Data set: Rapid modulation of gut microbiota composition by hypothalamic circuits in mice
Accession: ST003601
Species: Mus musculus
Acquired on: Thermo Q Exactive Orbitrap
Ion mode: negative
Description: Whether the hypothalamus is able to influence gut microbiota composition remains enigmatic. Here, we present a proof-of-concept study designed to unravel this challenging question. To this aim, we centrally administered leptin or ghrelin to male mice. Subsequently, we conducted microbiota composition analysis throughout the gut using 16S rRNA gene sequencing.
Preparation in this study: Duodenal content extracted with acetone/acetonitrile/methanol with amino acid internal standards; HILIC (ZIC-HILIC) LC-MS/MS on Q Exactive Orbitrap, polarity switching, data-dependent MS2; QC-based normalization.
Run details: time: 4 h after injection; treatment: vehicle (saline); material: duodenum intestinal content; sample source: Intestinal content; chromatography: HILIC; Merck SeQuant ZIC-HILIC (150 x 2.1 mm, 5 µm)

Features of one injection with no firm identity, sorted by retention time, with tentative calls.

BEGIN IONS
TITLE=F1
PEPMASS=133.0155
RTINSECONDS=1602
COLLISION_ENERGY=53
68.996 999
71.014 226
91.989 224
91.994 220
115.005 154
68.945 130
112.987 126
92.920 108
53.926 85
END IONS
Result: Fragments with one fitting formula: 71.014 C3H3O2-. Formula: undetermined. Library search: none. The spectrum may be mixed.

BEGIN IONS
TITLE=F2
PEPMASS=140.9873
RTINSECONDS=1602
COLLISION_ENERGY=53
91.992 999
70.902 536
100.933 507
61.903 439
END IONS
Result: Reads as inorganic or metal-containing ion. Confidence 0.65.

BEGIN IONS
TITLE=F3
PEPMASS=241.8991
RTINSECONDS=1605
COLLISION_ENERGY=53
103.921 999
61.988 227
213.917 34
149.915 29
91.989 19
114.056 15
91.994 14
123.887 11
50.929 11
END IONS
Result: Reads as inorganic or metal-containing ion. Confidence 0.80.

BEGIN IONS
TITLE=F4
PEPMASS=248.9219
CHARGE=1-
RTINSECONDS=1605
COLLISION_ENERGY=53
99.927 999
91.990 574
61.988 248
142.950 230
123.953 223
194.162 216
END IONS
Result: Reads as inorganic or metal-containing ion. A better scan would help confirm this. Confidence 0.78.

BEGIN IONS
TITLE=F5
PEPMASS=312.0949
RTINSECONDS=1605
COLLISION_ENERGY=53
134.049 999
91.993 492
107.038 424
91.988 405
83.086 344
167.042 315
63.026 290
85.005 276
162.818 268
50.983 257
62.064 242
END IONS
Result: [M+HCOO]- of C10H13N5O4; a weak lead is Adenosine, Nc1ncnc2c1ncn2C1OC(CO)C(O)C1O or something close to it. Confidence 0.66.
Structure candidates for C10H13N5O4 [M+HCOO]-, most likely first: Adenosine, Nc1ncnc2c1ncn2C1OC(CO)C(O)C1O: 0.47 | other: 0.53
Peaks: 83.086 C6H11- | 85.005 C2HN2O2- | 107.038 C6H5NO-• | 134.049 C7H6N2O-•

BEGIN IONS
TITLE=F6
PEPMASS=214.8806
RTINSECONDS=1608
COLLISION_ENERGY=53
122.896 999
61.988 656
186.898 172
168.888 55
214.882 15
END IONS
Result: Reads as inorganic or metal-containing ion. Confidence 0.80.

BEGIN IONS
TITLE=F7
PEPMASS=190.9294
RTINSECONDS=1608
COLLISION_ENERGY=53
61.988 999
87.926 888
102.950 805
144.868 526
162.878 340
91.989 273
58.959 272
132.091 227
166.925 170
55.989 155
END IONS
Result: Reads as inorganic or metal-containing ion. Confidence 0.80.

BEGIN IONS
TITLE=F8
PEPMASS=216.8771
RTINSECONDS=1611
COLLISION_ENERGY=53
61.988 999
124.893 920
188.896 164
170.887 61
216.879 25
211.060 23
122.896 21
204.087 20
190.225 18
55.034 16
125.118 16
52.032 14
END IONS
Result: Reads as inorganic or metal-containing ion. Confidence 0.80.

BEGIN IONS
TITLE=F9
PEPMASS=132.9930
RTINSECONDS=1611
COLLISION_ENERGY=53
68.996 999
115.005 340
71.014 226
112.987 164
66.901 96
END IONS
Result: Fragments with one fitting formula: 71.014 C3H3O2-. Formula: undetermined. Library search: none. The spectrum may be mixed.

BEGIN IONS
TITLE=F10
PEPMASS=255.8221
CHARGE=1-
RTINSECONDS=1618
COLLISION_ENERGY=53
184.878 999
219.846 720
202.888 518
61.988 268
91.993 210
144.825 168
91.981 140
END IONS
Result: Reads as inorganic or metal-containing ion. Confidence 0.80.

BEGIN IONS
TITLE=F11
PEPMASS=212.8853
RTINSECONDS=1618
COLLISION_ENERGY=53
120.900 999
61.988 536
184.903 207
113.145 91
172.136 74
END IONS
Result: Reads as inorganic or metal-containing ion. A better scan would help confirm this. Confidence 0.78.

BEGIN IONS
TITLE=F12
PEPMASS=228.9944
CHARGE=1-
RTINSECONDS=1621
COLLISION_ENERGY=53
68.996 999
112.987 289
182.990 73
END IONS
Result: Tentative composition C4H3F6O4-. Confidence 0.84.
Peaks: 68.996 CF3- | 182.990 C3HF6O2-

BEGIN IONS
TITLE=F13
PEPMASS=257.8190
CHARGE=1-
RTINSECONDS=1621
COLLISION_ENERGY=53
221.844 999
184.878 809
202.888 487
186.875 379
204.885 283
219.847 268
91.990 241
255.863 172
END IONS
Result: Reads as inorganic or metal-containing ion. Confidence 0.80.

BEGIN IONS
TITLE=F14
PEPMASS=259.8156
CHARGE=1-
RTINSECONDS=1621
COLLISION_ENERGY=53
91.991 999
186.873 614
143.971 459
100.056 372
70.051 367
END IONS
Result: Reads as inorganic or metal-containing ion. A better scan would help confirm this. Confidence 0.78.

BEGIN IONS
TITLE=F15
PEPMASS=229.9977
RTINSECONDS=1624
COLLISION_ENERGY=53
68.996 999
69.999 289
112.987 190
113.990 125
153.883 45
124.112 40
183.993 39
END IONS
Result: Tentative composition C4H3F6O4-. What was isolated is the M+1 isotope of that ion. Confidence 0.57.

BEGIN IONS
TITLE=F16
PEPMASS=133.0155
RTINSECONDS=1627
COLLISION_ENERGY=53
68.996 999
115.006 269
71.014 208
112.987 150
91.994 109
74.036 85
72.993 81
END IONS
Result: Tentative composition C5HN4O-. A better scan would help confirm this. Much of the strong signal is not assigned to this ion. The spectrum may be mixed.

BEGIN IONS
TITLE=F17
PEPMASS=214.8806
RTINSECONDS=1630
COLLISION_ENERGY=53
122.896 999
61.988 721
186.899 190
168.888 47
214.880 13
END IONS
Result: Reads as inorganic or metal-containing ion. Confidence 0.80.

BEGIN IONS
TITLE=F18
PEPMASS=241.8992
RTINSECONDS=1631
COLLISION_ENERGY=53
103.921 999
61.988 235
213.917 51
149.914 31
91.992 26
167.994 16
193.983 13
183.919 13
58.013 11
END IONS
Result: Reads as inorganic or metal-containing ion. Confidence 0.80.

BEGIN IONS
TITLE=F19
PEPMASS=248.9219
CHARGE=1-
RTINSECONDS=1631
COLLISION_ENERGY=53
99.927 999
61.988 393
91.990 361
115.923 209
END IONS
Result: Reads as inorganic or metal-containing ion. A better scan would help confirm this. Confidence 0.78.

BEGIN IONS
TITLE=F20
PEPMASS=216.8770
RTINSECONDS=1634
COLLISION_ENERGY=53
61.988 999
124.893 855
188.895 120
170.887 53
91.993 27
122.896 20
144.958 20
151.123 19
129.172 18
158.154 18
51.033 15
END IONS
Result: Reads as inorganic or metal-containing ion. Confidence 0.80.

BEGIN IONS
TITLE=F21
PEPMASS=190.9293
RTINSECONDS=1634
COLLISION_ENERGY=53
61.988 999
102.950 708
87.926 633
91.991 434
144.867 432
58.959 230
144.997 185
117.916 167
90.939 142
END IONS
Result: Reads as inorganic or metal-containing ion. Confidence 0.80.

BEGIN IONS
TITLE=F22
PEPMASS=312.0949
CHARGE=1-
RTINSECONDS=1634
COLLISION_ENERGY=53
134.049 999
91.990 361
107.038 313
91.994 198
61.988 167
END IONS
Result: Tentative composition C11H14N5O6-. Confidence 0.87.
Peaks: 107.038 C6H5NO-• | 134.049 C7H6N2O-•

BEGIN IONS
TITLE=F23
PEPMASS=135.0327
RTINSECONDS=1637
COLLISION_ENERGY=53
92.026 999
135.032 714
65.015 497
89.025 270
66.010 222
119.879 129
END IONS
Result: Losses from the precursor: HNCO to 92.026. Formula: undetermined. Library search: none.

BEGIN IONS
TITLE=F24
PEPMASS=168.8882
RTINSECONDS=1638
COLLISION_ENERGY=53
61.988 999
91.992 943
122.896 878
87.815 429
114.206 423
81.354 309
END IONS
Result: Reads as inorganic or metal-containing ion. A better scan would help confirm this. Confidence 0.78.

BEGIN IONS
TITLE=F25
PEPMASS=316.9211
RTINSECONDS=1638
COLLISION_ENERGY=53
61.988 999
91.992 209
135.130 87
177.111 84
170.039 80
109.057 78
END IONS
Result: Tentative composition C7H8ClO6P2S-. A better scan would help confirm this. Much of the strong signal is not assigned to this ion.

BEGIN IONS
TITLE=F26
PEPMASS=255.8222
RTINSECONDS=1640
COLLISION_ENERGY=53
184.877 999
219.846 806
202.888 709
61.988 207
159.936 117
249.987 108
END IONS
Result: Reads as inorganic or metal-containing ion. Confidence 0.80.

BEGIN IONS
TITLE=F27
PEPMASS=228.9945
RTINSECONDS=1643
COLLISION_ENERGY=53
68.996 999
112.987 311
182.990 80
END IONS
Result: Tentative composition C4H3F6O4-. Confidence 0.84.
Peaks: 68.996 CF3- | 182.990 C3HF6O2-

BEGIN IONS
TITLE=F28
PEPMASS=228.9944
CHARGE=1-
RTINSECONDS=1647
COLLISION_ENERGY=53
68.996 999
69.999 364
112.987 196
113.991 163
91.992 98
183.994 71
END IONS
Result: Composition C4H3F6O4-; not identified further. Class: Organooxygen compounds. A better scan would help confirm this. Confidence 0.97.
Peaks: 68.996 CF3-

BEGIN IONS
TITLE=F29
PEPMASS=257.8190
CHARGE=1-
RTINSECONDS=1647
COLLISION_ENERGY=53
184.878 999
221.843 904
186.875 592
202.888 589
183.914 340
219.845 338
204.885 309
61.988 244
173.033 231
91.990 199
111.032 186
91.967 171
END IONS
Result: Reads as inorganic or metal-containing ion. Confidence 0.80.
